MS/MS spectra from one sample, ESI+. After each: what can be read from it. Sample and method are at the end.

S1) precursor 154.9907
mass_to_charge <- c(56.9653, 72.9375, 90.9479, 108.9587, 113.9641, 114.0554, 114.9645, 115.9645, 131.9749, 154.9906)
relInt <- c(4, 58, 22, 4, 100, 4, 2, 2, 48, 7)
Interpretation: Reads as inorganic or metal-containing ion. Estimated probability 0.80. Observed at 0.1 min.

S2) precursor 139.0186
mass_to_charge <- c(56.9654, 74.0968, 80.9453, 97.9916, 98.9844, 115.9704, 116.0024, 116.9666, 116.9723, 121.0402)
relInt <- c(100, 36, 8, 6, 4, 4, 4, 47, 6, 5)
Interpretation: Probably not a sample metabolite as such: calcium adduct ion, CaC4H7N2O+. Estimated probability 0.55. Observed at 0.1 min.

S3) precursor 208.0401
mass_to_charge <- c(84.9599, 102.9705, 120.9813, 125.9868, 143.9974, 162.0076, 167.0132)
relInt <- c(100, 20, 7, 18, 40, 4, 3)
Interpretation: Probably not a sample metabolite as such: calcium adduct ion, CaC7H10N3O2+. Estimated probability 0.80. Observed at 0.1 min.

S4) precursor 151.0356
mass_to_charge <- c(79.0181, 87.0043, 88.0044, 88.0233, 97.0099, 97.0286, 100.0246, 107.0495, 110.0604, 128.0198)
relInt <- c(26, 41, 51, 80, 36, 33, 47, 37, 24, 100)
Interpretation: Probably not a sample metabolite as such: magnesium adduct ion, MgC5H7N2O2+. This scan alone may not settle the call. Estimated probability 0.77. Observed at 0.2 min.

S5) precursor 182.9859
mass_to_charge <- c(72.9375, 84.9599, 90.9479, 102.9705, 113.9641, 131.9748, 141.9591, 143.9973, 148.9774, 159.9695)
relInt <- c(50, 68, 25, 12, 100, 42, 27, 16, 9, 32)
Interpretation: Reads as inorganic or metal-containing ion. Estimated probability 0.80. Observed at 0.2 min.

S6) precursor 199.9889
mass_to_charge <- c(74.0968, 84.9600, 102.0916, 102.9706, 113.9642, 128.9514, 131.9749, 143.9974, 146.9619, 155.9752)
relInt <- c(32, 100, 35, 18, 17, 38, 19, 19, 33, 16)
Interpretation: Reads as inorganic or metal-containing ion. Estimated probability 0.80. Observed at 0.3 min.

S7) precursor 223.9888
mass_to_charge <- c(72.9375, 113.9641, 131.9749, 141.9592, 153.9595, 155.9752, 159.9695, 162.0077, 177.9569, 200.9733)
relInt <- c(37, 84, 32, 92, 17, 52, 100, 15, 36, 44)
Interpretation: Reads as inorganic or metal-containing ion. Estimated probability 0.80. Observed at 0.3 min.

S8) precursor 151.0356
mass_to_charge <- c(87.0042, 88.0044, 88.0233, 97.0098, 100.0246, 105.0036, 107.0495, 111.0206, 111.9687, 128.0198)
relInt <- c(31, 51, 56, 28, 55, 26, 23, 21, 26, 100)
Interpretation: Probably not a sample metabolite as such: magnesium adduct ion, MgC5H7N2O2+. This scan alone may not settle the call. Estimated probability 0.77. Observed at 0.4 min.

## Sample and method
Source: Mus musculus
Instrument: Q-Exactive
Study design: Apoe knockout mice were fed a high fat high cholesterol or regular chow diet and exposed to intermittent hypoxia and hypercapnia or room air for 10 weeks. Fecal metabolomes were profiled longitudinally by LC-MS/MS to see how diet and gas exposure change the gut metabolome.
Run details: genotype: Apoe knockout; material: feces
Title: ApoEKO IHC mousegut
MassIVE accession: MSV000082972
